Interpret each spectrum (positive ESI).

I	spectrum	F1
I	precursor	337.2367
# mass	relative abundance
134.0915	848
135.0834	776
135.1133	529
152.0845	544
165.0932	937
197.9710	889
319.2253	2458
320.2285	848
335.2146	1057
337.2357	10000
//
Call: Ion formula probably C20H33O4+. Elutes at 4.5 min.

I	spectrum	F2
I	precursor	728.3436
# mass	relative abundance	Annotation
173.1298	797
337.1789	607
353.2082	892
496.2862	899
569.2502	1191	C34H34N4NaO3+
570.2529	1396
571.2612	665
572.2420	563
710.4429	658
728.3434	10000	precursor
//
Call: Ion formula probably C41H47N5NaO6+. Elutes at 4.5 min.

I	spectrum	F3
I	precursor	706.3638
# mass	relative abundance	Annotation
114.0916	2489	C6H12NO+
142.0868	6514	C7H12NO2+
216.1013	2080	C13H14NO2+
256.1547	3108
257.1534	1205	C17H21O2+
341.2071	10000	C17H29N2O5+
342.2085	3489
502.2915	6367
503.2911	2170
706.3589	1477	precursor
//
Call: Ion formula probably C41H48N5O6+. Another ion of the same compound would help confirm this. Elutes at 4.5 min.

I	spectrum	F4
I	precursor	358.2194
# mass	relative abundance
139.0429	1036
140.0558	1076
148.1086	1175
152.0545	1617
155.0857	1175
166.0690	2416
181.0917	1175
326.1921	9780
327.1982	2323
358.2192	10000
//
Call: Mass differences fit CH4O to 326.1921. Low-mass fragments fit 155.0857 C12H11+. Elutes at 4.6 min.

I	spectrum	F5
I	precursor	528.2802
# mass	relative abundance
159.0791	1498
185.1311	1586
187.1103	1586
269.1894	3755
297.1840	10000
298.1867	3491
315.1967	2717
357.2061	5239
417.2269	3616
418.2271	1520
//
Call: Ion formula probably C26H42NO10+. Elutes at 4.6 min.

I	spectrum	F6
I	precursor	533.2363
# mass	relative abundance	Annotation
325.1740	992
337.1756	1384	C20H26NaO3+
353.1738	785	C20H26NaO4+
397.1956	1997	C22H30NaO5+
413.1924	1019	C22H30NaO6+
445.2184	1375	C23H34NaO7+ (C3H4O3 lost)
457.2168	1057	C24H34NaO7+ (C2H4O3 lost)
473.2138	2749	C24H34NaO8+ (C2H4O2 lost)
474.2172	758
533.2353	10000	precursor
//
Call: Ion formula probably C26H38NaO10+. Elutes at 4.7 min.

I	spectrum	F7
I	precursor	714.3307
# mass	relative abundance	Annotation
125.0555	381	C2H9N2O4+
164.1023	350	C5H14N3O3+
182.0815	473	C9H12NO3+
225.1131	332
246.1607	300	C14H20N3O+
482.2621	565
483.2585	494
555.2375	1265
556.2427	300
714.3281	10000	precursor
//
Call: C37H49N5NaO6S+; most likely C37H49N5O6S as [M+Na]+. No structure assigned. A better scan would help confirm this. Elutes at 4.7 min.

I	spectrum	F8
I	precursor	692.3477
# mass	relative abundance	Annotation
114.0910	2510	C6H12NO+
142.0860	6123	C7H12NO2+
216.1016	1055	C13H14NO2+
242.1379	6807	C12H20NO4+
327.1914	10000	C16H27N2O5+
328.1956	1515
488.2758	7217
489.2773	2996
689.2616	1170
692.3428	2539	precursor
//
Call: C37H50N5O6S+; most likely C37H49N5O6S as [M+H]+. No structure assigned. Another ion of the same compound would help confirm this. Elutes at 4.7 min.

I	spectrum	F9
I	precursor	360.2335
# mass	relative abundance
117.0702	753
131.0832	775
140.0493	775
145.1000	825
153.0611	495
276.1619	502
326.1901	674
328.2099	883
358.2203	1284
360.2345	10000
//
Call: Ion formula probably C22H34NOS+. A better scan would help confirm this. Elutes at 4.8 min.

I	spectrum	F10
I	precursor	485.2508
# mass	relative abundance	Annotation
173.1376	276
213.0853	297
254.0992	245
316.1274	354
351.1965	263
410.2055	297
425.2303	10000	C24H34NaO5+ (C2H4O2 lost)
426.2337	3059
427.2296	258
485.2504	3425	precursor
//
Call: Ion formula probably C26H38NaO7+. Elutes at 5.3 min.
Chance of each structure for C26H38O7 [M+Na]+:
- COC1=C(OC)C(OC(C)=O)C(CC=C(C)CCC=C(C)CC2CC(C)C(=O)O2)C(C)C1=O: 0.15
- C=CC1(C)CCC2=C(C(OC(C)=O)CC3C(C)(COC(C)=O)CCC(O)C23C)C1OC(C)=O: 0.03
- other: 0.82

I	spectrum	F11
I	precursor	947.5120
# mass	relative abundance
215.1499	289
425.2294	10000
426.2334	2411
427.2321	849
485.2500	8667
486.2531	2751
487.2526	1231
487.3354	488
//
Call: Ion formula probably C48H72N6NaO12+. Another ion of the same compound would help confirm this. Elutes at 5.4 min.

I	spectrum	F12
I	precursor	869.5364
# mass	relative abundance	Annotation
422.2706	288
443.2700	298
485.2506	269
486.2470	291
535.3433	311
539.2854	301
797.4719	330	C41H66N4NaO10+ (C3H8N2 lost)
839.5276	275	C43H72N6NaO9+ (CH2O lost)
852.5267	288	C44H73N6NaO9+•
869.5377	10000	precursor
//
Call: C44H74N6NaO10+; most likely C44H74N6O10 as [M+Na]+. No structure assigned. Likely class: Carboxylic acids and derivatives. Another ion of the same compound would help confirm this. Elutes at 5.4 min.

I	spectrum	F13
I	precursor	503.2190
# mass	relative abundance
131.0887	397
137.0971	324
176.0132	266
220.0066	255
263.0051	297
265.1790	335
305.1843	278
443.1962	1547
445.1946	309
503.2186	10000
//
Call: Mass differences fit C2H4O2 to 443.1962. Low-mass fragments fit 137.0971 C9H13O+. Elutes at 5.4 min.

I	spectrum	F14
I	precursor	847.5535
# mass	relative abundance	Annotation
200.1653	2678	C11H22NO2+
201.1220	743
228.1612	1081	C15H20N2+•
296.1941	1010
341.2434	10000
342.2468	1644
427.2888	773
654.4412	3750	C33H60N5O8+
655.4487	1655
656.4493	804
//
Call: C44H75N6O10+; most likely C44H74N6O10 as [M+H]+. No structure assigned. Likely class: Carboxylic acids and derivatives. Elutes at 5.4 min.

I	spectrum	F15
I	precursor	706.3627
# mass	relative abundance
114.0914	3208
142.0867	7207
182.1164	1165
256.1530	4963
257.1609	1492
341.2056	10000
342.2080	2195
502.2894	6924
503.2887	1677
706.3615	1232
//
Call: Low-mass fragments fit 142.0867 C7H12NO2+. Elutes at 5.4 min.

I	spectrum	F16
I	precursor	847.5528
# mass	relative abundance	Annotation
134.0937	838
194.1171	1478	C11H16NO2+
200.1648	2249	C11H22NO2+
201.1226	818	C9H17N2O3+
228.1593	2411	C12H22NO3+
314.2065	1344	C15H28N3O4+
341.2433	10000
342.2459	3054
654.4411	4680	C33H60N5O8+
655.4443	2446
//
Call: C44H75N6O10+; most likely C44H74N6O10 as [M+H]+. No structure assigned. Likely class: Carboxylic acids and derivatives. Elutes at 5.5 min.

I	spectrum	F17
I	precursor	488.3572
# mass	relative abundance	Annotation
121.0652	1395	C8H9O+
177.1101	1738
233.1892	2106	C16H25O+ from *CCOc1ccc(C(C)(C)CC(C)(C)C)cc1
277.2152	3518
359.2039	6367	C18H31O7+ from *c1ccc(OCCOCCOCCOCCOCCOCCO)cc1
360.2103	2330
425.2240	1646
471.3303	10000	C26H47O7+ (NH3 lost)
472.3309	2373
488.3567	5674	precursor
//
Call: Likely CC(C)(C)CC(C)(C)c1ccc(OCCOCCOCCOCCOCCOCCO)cc1 (C26H46O7, [M+NH4]+). Likely class: Benzene and substituted derivatives. A better scan would help confirm this. Elutes at 5.5 min.
Chance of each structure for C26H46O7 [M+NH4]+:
- CC(C)(C)CC(C)(C)c1ccc(OCCOCCOCCOCCOCCOCCO)cc1: 0.73
- other: 0.27

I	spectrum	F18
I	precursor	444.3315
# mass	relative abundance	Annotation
121.0645	1440	C8H9O+
133.0869	1002
165.0913	852	C10H13O2+
177.1119	892
277.2130	710
315.1803	10000	C16H27O6+ from *c1ccc(OCCOCCOCCOCCOCCO)cc1
316.1823	1624
427.3065	8945	C24H43O6+ (NH3 lost)
428.3100	2328
444.3321	1870	precursor
//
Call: Likely CC(C)(C)CC(C)(C)c1ccc(OCCOCCOCCOCCOCCO)cc1 (C24H42O6, [M+NH4]+). Likely class: Benzene and substituted derivatives. Elutes at 5.5 min.
Chance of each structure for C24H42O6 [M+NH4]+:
- CC(C)(C)CC(C)(C)c1ccc(OCCOCCOCCOCCOCCO)cc1: 0.74
- CCCCCC(C)(C)c1ccc(OCCOCCOCCOCCOCCO)cc1: 0.05
- other: 0.21

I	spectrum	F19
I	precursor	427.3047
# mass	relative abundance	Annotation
121.0644	672	C8H9O+
133.0847	951
135.0788	661
165.0907	1467	C10H13O2+
177.1144	703
209.1191	1138
277.2144	1814	C18H29O2+ from *CCOCCOc1ccc(C(C)(C)CC(C)(C)C)cc1
315.1798	10000	C16H27O6+ from *c1ccc(OCCOCCOCCOCCOCCO)cc1
316.1855	1688
427.3035	2800	precursor
//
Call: Likely CC(C)(C)CC(C)(C)c1ccc(OCCOCCOCCOCCOCCO)cc1 (C24H42O6, [M+H]+). Likely class: Benzene and substituted derivatives. Elutes at 5.5 min.
Chance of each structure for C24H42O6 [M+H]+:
- CC(C)(C)CC(C)(C)c1ccc(OCCOCCOCCOCCOCCO)cc1: 0.72
- other: 0.28

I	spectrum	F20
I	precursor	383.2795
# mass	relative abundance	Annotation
121.0641	1510	C8H9O+
133.0849	715
165.0910	1904	C10H13O2+
166.0935	424
209.1163	884	C12H17O3+
233.1883	492	C16H25O+
271.1540	10000	C14H23O5+
272.1564	1300
277.2151	661	C18H29O2+
383.2798	666	precursor
//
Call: Tentatively Triton X-45(n=4), CC(C)(C)CC(C)(C)c1ccc(OCCOCCOCCOCCO)cc1 (C22H38O5, [M+H]+). Likely class: Benzene and substituted derivatives. Elutes at 5.5 min.
Chance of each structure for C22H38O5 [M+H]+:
- Triton X-45(n=4), CC(C)(C)CC(C)(C)c1ccc(OCCOCCOCCOCCO)cc1: 0.70
- CCCCCC(C)(C)c1ccc(OCCOCCOCCOCCO)cc1: 0.04
- other: 0.26

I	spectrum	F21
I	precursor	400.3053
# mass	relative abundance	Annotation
121.0647	872	C8H9O+
133.0862	272
147.0796	229
165.0904	547	C10H13O2+
209.1167	358
233.1892	343
271.1544	10000	C14H23O5+
272.1568	1083
383.2794	2372	C22H39O5+ (NH3 lost)
384.2812	382
//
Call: Tentatively Triton X-45(n=4), CC(C)(C)CC(C)(C)c1ccc(OCCOCCOCCOCCO)cc1 (C22H38O5, [M+NH4]+). Likely class: Benzene and substituted derivatives. Elutes at 5.5 min.
Chance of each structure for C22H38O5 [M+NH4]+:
- Triton X-45(n=4), CC(C)(C)CC(C)(C)c1ccc(OCCOCCOCCOCCO)cc1: 0.68
- CCCCCC(C)(C)c1ccc(OCCOCCOCCOCCO)cc1: 0.03
- other: 0.29

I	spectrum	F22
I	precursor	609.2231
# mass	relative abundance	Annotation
198.0167	3040
297.0828	6309
299.0838	1555
343.0885	6250	C13H19N4O3S2+
344.0934	1610
437.1151	2202	C19H25N4O2S3+
483.1161	8862	C20H27N4O4S3+
484.1198	3103
485.1172	1594	C25H27NO3S3+•
609.2236	10000	precursor
//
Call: [M+H]+ of C28H40N4O5S3; a weak lead is CCCCCCCC(=O)SCCC=CC1CC(=O)NCc2nc(cs2)C2=NC(CS2)C(=O)NC(C(C)C)C(=O)O1 or something close to it. Likely class: Peptidomimetics. Elutes at 6.0 min.
Chance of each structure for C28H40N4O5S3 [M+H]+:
- CCCCCCCC(=O)SCCC=CC1CC(=O)NCc2nc(cs2)C2=NC(CS2)C(=O)NC(C(C)C)C(=O)O1: 0.31
- CCCCCCCC(=O)SCC=CC1CC(=O)NCc2nc(cs2)C2=NC(C)(CS2)C(=O)NC(C(C)C)C(=O)O1: 0.05
- other: 0.64

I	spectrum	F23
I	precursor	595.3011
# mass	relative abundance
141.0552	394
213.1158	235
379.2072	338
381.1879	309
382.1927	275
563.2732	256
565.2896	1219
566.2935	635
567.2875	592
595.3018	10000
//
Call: Mass differences fit CH2O to 565.2896, CH4O to 563.2732. Low-mass fragments fit 141.0552 C7H9O3+. Elutes at 6.0 min.

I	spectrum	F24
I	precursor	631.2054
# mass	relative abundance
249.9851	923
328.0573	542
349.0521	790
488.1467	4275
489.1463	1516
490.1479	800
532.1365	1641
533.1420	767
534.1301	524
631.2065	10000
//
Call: [M+Na]+ of C28H40N4O5S3; a weak lead is CCCCCCCC(=O)SCCC=CC1CC(=O)NCc2nc(cs2)C2=NC(CS2)C(=O)NC(C(C)C)C(=O)O1 or something close to it. Likely class: Peptidomimetics. Another ion of the same compound would help confirm this. Elutes at 6.0 min.

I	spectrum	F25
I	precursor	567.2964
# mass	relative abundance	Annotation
421.2356	1501
422.2426	705	C25H32N3O3+
465.2237	389
479.2379	1432	C34H29N3+•
480.2450	362
493.2557	458
494.2678	982	C33H36NO3+ (CH3N3O lost)
495.2669	500	C32H35N2O3+ (C2H4N2O lost)
565.3383	487
567.2969	10000	precursor
//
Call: C34H39N4O4+; most likely C34H38N4O4 as [M+H]+. No structure assigned. Likely class: Tetrapyrroles and derivatives. Elutes at 6.6 min.

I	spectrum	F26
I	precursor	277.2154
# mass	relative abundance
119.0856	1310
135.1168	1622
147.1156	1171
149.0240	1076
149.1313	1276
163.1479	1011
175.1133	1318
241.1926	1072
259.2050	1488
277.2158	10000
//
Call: Ion formula C18H29O2+; adduct and structure open. A better scan would help confirm this. Elutes at 6.9 min.

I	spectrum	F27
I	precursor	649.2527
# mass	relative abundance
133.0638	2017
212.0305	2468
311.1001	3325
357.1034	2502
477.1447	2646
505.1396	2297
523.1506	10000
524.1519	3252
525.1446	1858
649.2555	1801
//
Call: Unknown. Elutes at 6.9 min.

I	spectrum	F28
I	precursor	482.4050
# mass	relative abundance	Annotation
133.0847	1547
177.1105	1169
239.1500	362
283.1752	10000	C12H27O7+
284.1794	1610
285.1808	344
465.3769	360
479.2276	604
480.2291	394
482.4033	1223	precursor
//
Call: C25H56NO7+; most likely C25H52O7 as [M+NH4]+. No structure assigned. Likely class: Organooxygen compounds. A better scan would help confirm this. Elutes at 7.1 min.
Chance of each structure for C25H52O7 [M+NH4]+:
- CCCCCCCCCCCCCOCCOCCOCCOCCOCCOCCO: 0.18
- CCCCCCCCCCCC(C)OCCOCCOCCOCCOCCOCCO (in silico): 0.08
- other: 0.74

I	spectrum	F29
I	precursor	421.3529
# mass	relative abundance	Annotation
119.0828	589
133.0861	2294
151.0969	630	C6H15O4+
177.1112	1367
195.1224	1104	C8H19O5+
239.1490	10000	C10H23O6+
240.1506	1028
299.2029	1066
317.2099	509
359.2229	568
//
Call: C23H49O6+; most likely C23H48O6 as [M+H]+. No structure assigned. Likely class: Organooxygen compounds. Elutes at 7.2 min.
Chance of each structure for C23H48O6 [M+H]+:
- CCCCCCCCCCCC(C)OCCOCCOCCOCCOCCO (in silico): 0.08
- 2-[2-[2-[2-(2-tridecoxyethoxy)ethoxy]ethoxy]ethoxy]ethanol, CCCCCCCCCCCCCOCCOCCOCCOCCOCCO: 0.07
- CCCCCCCCCC(CCC)OCCOCCOCCOCCOCCO: 0.04
- other: 0.81

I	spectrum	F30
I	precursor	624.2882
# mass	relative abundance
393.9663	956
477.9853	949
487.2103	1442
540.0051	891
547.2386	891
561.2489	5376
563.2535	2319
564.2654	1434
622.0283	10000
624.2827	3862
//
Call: Mass differences fit C2H4O2 to 564.2654. Elutes at 7.2 min.

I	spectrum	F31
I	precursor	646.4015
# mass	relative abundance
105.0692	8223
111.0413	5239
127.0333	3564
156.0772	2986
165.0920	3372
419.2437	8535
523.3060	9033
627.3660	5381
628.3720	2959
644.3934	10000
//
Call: Low-mass fragments fit 165.0920 C10H13O2+, 105.0692 C8H9+. Elutes at 7.4 min.

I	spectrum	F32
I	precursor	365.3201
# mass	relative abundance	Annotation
95.0864	481	C7H11+
129.0674	627
131.0841	464
141.0712	720
142.0787	636	C11H10+•
157.1014	3635	C12H13+
159.1169	2334	C12H15+
197.1315	644	C15H17+
363.2276	493
365.3188	10000	precursor
//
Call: Ion formula probably C27H41+. Elutes at 7.4 min.

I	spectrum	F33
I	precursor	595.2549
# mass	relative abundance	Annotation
462.2052	816
463.2121	717	C29H27N4O2+
494.2264	543
507.2352	1129
508.2367	610	C32H32N2O4+•
535.2334	3115	C32H31N4O4+ (C2H4O2 lost)
536.2354	1260
567.2541	792
568.2643	610
595.2528	10000	precursor
//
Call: Ion formula probably C34H35N4O6+. A better scan would help confirm this. Elutes at 7.5 min.
Chance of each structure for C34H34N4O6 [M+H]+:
- C=CC1=C(C)C(=O)N2CCc3c([nH]c(C=c4[nH]c5c(c4CCC(=O)O)CCC4=C(CC)C(=O)N=C4C=5)c3CCC(=O)O)C=C12: 0.07
- C=C(O)c1c(C)c2[nH]c1=CC1=C(C)C(=C(C)O)C(=N1)C=C1N=C(C=C3N=C(C=2)C(C)=C3CCC(=O)O)C(CCC(=O)O)=C1C: 0.05
- other: 0.88

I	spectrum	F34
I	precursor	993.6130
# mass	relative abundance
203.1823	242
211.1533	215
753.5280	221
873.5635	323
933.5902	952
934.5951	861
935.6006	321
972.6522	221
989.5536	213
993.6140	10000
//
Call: Mass differences fit C2H4O2 to 933.5902. Elutes at 7.6 min.

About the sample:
Organism: Cyanobacteria
MS platform: maXis
Data set: Cyanobacteria Plate 32 33 34
Keywords: cyanobacterial extracts
